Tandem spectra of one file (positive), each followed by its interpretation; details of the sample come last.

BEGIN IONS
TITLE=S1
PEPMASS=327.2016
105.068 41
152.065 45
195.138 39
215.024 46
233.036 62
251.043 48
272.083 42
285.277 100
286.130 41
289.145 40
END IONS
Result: Ion formula probably C14H31O8+. The call may need more than this one scan. It comes off at 308 s.

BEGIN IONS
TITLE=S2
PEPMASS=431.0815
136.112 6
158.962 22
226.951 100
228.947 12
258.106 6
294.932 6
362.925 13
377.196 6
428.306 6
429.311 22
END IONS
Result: Likely inorganic or metal-containing ion. A better scan would help confirm this. It comes off at 739 s.

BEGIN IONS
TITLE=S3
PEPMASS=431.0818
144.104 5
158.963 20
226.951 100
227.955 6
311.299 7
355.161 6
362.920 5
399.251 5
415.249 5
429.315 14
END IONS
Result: Likely inorganic or metal-containing ion. A better scan would help confirm this. It comes off at 741 s.

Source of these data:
Sample origin: Cyanobacteria
Acquired on: maXis
Preparation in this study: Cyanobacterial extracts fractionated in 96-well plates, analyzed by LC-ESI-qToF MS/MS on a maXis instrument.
Method: LC-ESI-qToF MS/MS, maXis
Title: Cyanobacteria
